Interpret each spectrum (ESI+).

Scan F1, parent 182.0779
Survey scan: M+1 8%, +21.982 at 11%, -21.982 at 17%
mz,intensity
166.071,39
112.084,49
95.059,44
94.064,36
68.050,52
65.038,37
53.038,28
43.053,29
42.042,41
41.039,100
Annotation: Composition C9H12NO3+; not identified further. A better scan would help confirm this. Retention time: 4.5 min. CE 20.
Candidates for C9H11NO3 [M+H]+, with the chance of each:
  Tyrosine, NC(Cc1ccc(O)cc1)C(=O)O 0.21
  other 0.79
Peak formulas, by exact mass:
  m/z 94.064 C6H8N+ (loss of C3H4O3)
  m/z 68.050 C4H6N+ (loss of C5H6O3)
  m/z 65.038 C5H5+ (loss of C4H7NO3)
  m/z 53.038 C4H5+ (loss of C5H7NO3)
  m/z 43.053 C3H7+ (loss of C6H5NO3)
  m/z 41.039 C3H5+ (loss of C6H7NO3)

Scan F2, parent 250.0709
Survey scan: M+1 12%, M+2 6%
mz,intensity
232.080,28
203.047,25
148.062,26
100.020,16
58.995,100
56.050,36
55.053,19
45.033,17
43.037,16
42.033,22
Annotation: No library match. Formula: undetermined. Fragments with one fitting formula: 56.050 C3H6N+, 55.053 C4H7+, 45.033 C2H5O+, 42.033 C2H4N+. Retention time: 4.6 min. CE 20.

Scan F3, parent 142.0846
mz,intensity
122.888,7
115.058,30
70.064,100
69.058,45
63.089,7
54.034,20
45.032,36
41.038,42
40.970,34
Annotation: Composition C7H12NO2+; not identified further. A better scan would help confirm this. Retention time: 4.4 min. CE 20.
Peak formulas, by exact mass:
  m/z 70.064 C4H8N+ (loss of C3H4O2)
  m/z 54.034 C3H4N+ (loss of C4H8O2)
  m/z 45.032 C2H5O+ (loss of C5H7NO)
  m/z 41.038 C3H5+ (loss of C4H7NO2)

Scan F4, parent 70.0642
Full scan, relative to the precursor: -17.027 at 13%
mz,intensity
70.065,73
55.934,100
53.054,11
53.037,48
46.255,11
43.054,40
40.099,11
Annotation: Tentative composition C4H8N+. A better scan would help confirm this. Retention time: 4.6 min. CE 20.

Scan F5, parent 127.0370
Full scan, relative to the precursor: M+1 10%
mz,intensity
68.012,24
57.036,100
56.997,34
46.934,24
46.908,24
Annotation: Composition C6H7O3+; not identified further. A better scan would help confirm this. Much of the strong signal is not assigned to this ion. Retention time: 4.5 min. CE 20.

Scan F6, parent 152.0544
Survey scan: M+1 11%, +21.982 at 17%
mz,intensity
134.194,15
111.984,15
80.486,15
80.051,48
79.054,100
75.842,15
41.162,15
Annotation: Composition C4H10NO5+; not identified further. A better scan would help confirm this. Much of the strong signal is not assigned to this ion. Retention time: 4.3 min. CE 20.

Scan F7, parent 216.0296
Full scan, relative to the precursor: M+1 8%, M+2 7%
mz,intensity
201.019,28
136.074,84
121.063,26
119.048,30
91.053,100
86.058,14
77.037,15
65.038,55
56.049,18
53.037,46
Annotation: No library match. Candidate ion formulas, none certain: C8H10NO4S+ 0.78. Top candidate: [M+H]+ of C8H9NO4S. Under C8H10NO4S+: peaks explained: 136.074 C8H10NO+, 121.063 C8H9O+, 119.048 C8H7O+, 91.053 C7H7+, 86.058 C4H8NO+, 77.037 C6H5+, 65.038 C5H5+, 56.049 C3H6N+, 53.037 C4H5+. Mass differences fit SO3 to 136.074. Retention time: 4.5 min. CE 20.

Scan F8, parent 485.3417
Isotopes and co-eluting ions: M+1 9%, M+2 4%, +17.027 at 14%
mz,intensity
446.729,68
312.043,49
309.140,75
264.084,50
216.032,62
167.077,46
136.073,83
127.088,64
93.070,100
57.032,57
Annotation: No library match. Formula: undetermined. Fragments with one fitting formula: 93.070 C7H9+, 57.032 C3H5O+. Retention time: 4.4 min. CE 20.

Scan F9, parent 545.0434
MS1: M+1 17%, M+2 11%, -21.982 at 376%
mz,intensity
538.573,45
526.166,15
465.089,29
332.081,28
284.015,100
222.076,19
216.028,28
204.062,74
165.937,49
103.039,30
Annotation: Tentatively tyrosine O-sulfate, NC(Cc1ccc(OS(=O)(=O)O)cc1)C(=O)O (C9H11NO6S, [2M+Na]+). Class: Carboxylic acids and derivatives. This ion alone may not settle the call. Retention time: 4.4 min. CE 20.
Peak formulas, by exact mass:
  m/z 465.089 C18H22N2NaO9S+ (loss of SO3)
  m/z 165.937 C4HNNaOS2+
  m/z 103.039 C4H7O3+

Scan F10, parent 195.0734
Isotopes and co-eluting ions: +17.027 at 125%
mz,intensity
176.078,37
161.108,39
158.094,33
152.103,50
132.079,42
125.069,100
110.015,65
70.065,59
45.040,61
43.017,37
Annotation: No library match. Formula: undetermined. Fragments with one fitting formula: 70.065 C4H8N+, 43.017 C2H3O+. Retention time: 4.5 min. CE 20.

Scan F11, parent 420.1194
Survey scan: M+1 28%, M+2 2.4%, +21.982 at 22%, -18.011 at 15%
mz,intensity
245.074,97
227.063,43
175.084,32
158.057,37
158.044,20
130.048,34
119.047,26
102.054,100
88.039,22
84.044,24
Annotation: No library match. Candidate ion formulas, none certain: C19H22N3O6S+ 0.27. Fragments with one fitting formula: 102.054 C4H8NO2+, 88.039 C3H6NO2+. Retention time: 4.4 min. CE 20.

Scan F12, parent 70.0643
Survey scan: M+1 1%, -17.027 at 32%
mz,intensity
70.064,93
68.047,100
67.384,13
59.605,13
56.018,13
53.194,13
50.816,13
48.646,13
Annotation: Composition C4H8N+; not identified further. A better scan would help confirm this. Much of the strong signal is not assigned to this ion. Retention time: 4.4 min. CE 20.

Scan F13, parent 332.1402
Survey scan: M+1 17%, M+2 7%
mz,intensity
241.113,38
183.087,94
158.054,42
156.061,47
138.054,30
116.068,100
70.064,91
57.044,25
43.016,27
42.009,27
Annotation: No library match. Candidate ion formulas, none certain: C11H23N3NaO7+ 0.08. Fragments with one fitting formula: 116.068 C5H10NO2+, 70.064 C4H8N+, 57.044 C2H5N2+, 43.016 C2H3O+. Retention time: 4.6 min. CE 20.

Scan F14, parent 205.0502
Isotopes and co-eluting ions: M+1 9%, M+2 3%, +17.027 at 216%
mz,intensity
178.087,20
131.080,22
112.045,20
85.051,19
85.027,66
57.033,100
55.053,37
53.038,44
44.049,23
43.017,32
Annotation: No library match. Formula: undetermined. Fragments with one fitting formula: 57.033 C3H5O+, 55.053 C4H7+, 44.049 C2H6N+, 43.017 C2H3O+. Retention time: 4.5 min. CE 20.

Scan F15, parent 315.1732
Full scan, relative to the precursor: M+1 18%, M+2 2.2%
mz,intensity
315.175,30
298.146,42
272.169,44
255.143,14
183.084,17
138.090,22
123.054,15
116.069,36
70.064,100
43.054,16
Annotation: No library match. Candidate ion formulas, none certain: C15H27N2O3S+ 0.30. Mass differences fit NH3 to 298.146, HNCO to 272.169. Fragments with one fitting formula: 116.069 C5H10NO2+, 70.064 C4H8N+, 43.054 C3H7+. Retention time: 4.6 min. CE 20.

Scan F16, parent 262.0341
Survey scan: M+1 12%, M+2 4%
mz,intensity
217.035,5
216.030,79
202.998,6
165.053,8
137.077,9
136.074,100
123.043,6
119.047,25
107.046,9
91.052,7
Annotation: Likely tyrosine O-sulfate, NC(Cc1ccc(OS(=O)(=O)O)cc1)C(=O)O (C9H11NO6S, [M+H]+). Class: Carboxylic acids and derivatives. Retention time: 4.4 min. CE 20.
Candidates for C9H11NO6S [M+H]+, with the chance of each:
  tyrosine O-sulfate, NC(Cc1ccc(OS(=O)(=O)O)cc1)C(=O)O 0.76
  other 0.24
Peak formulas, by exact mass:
  m/z 216.030 C8H10NO4S+ (loss of CH2O2)
  m/z 202.998 C7H7O5S+ (loss of C2H5NO)
  m/z 165.053 C9H9O3+ (loss of H3NO3S)
  m/z 136.074 C8H10NO+ tyrosine immonium
  m/z 123.043 C7H7O2+ (loss of C2H5NO4S)
  m/z 119.047 C8H7O+ (loss of CH5NO5S)

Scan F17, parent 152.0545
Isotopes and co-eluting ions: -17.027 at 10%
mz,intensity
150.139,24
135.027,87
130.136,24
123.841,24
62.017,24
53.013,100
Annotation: Tentative composition C5H6N5O+. A better scan would help confirm this. Retention time: 4.4 min. CE 20.

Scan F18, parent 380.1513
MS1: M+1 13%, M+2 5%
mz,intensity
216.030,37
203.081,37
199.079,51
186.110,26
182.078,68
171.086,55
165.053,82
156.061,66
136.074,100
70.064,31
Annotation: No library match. Formula: undetermined. Fragments with one fitting formula: 70.064 C4H8N+. Retention time: 4.4 min. CE 20.

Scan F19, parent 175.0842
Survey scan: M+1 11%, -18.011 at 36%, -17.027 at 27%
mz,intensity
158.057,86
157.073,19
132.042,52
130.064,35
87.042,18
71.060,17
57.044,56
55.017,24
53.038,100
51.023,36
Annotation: Tentative composition C10H11N2O+. A better scan would help confirm this. Retention time: 4.4 min. CE 20.
Peak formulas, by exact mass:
  m/z 158.057 C10H8NO+ (loss of NH3)
  m/z 132.042 C8H6NO+ (loss of C2H5N)
  m/z 130.064 C9H8N+ (loss of CH3NO)
  m/z 71.060 C3H7N2+ (loss of C7H4O)
  m/z 57.044 C2H5N2+ (loss of C8H6O)
  m/z 55.017 C3H3O+ (loss of C7H8N2)
  m/z 53.038 C4H5+ (loss of C6H6N2O)
  m/z 51.023 C4H3+ (loss of C6H8N2O)

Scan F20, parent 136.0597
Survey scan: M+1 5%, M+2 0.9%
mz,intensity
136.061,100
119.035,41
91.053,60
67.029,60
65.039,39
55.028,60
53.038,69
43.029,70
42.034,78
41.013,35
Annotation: Tentative composition C5H6N5+. Retention time: 4.6 min. CE 20.
Peak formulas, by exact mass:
  m/z 136.061 C5H6N5+ (precursor)
  m/z 119.035 C5H3N4+ (loss of NH3)
  m/z 67.029 C3H3N2+ (loss of C2H3N3)
  m/z 55.028 C2H3N2+ (loss of C3H3N3)
  m/z 42.034 C2H4N+ (loss of C3H2N4)

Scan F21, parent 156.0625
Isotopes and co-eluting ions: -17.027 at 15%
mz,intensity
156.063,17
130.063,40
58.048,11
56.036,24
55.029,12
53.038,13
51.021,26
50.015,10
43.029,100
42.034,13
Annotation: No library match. Formula: undetermined. Fragments with one fitting formula: 42.034 C2H4N+. Retention time: 4.4 min. CE 20.

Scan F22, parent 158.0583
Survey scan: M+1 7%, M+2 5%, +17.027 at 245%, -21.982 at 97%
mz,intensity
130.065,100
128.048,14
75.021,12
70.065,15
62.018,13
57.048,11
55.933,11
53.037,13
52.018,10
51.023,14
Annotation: Tentative composition C10H8NO+. May be an in-source fragment. Retention time: 4.5 min. CE 20.
Peak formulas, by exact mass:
  m/z 130.065 C9H8N+ (loss of CO)
  m/z 128.048 C9H6N+ (loss of CH2O)
  m/z 53.037 C4H5+ (loss of C6H3NO)
  m/z 52.018 C3H2N+ (loss of C7H6O)
  m/z 51.023 C4H3+ (loss of C6H5NO)

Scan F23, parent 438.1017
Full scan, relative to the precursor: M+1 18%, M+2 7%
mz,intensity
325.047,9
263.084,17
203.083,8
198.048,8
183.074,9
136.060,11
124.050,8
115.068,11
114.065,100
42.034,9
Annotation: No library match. Formula: undetermined. Fragments with one fitting formula: 42.034 C2H4N+. Retention time: 4.6 min. CE 20.

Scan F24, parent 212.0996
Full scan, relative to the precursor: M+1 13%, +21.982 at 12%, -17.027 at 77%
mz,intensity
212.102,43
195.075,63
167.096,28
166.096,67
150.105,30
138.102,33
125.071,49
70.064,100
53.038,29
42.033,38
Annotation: Tentative composition C9H14N3O3+. A better scan would help confirm this. Retention time: 4.5 min. CE 20.
Peak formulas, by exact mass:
  m/z 212.102 C9H14N3O3+ (precursor)
  m/z 195.075 C9H11N2O3+ (loss of NH3)
  m/z 166.096 C8H12N3O+ (loss of CH2O2)
  m/z 138.102 C7H12N3+ (loss of C2H2O3)
  m/z 125.071 C6H9N2O+ (loss of C3H5NO2)
  m/z 70.064 C4H8N+ (loss of C5H6N2O3)
  m/z 53.038 C4H5+ (loss of C5H9N3O3)
  m/z 42.033 C2H4N+ (loss of C7H10N2O3)

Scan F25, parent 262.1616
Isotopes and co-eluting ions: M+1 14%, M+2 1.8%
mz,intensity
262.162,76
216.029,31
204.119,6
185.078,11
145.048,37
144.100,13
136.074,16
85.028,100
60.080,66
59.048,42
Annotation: Tentatively the lipid CAR 5:0;O (C12H23NO5, [M+H]+). Retention time: 4.6 min. CE 20.
Peak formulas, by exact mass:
  m/z 262.162 C12H24NO5+ (precursor)
  m/z 185.078 C9H13O4+ (loss of C3H11NO)
  m/z 145.048 C6H9O4+ (loss of C6H15NO)
  m/z 144.100 C7H14NO2+ (loss of C5H10O3)
  m/z 136.074 C8H10NO+ (loss of C4H14O4)
  m/z 85.028 C4H5O2+ (loss of C8H19NO3)
  m/z 60.080 C3H10N+
  m/z 59.048 C3H7O+

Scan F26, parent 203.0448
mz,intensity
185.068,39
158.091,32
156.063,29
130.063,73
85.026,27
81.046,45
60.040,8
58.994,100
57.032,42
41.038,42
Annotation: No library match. Candidate ion formulas, none certain: C7H11N2O3S+ 0.15. Fragments with one fitting formula: 81.046 C4H5N2+, 57.032 C3H5O+, 41.038 C3H5+. Retention time: 4.6 min. CE 20.

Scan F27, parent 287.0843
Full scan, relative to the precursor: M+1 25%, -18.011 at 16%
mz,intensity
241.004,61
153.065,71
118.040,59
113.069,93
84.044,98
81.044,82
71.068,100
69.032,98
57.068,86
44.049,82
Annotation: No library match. Formula: undetermined. Fragments with one fitting formula: 57.068 C4H9+, 44.049 C2H6N+. Retention time: 4.3 min. CE 20.

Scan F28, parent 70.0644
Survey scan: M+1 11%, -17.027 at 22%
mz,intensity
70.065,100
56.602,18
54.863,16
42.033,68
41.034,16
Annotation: Composition C4H8N+; not identified further. May be an in-source fragment. Retention time: 4.4 min. CE 20.
Peak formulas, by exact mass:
  m/z 70.065 C4H8N+ (precursor)
  m/z 42.033 C2H4N+ (loss of C2H4)

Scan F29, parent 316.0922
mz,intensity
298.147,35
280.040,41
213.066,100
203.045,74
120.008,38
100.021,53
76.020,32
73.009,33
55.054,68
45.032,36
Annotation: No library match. Formula: undetermined. Fragments with one fitting formula: 55.054 C4H7+, 45.032 C2H5O+. Retention time: 4.6 min. CE 20.

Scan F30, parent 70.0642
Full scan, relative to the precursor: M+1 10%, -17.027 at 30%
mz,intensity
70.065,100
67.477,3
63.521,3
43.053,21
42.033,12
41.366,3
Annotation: Composition C4H8N+; not identified further. May be an in-source fragment. Retention time: 4.4 min. CE 20.
Peak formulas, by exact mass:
  m/z 70.065 C4H8N+ (precursor)
  m/z 43.053 C3H7+ (loss of HCN)
  m/z 42.033 C2H4N+ (loss of C2H4)

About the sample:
Species: Homo sapiens
Acquired on: Bruker TIMS tof MS
Extract: FASP filtrate
Material: urine
This injection: factor: Metabolite peak Area; chromatography: Reversed phase; Bruker Intensity Solo 1.8 C18-2 (2.1 × 100 mm 1.8 μm 90 Å); sample source: Urine
Dataset: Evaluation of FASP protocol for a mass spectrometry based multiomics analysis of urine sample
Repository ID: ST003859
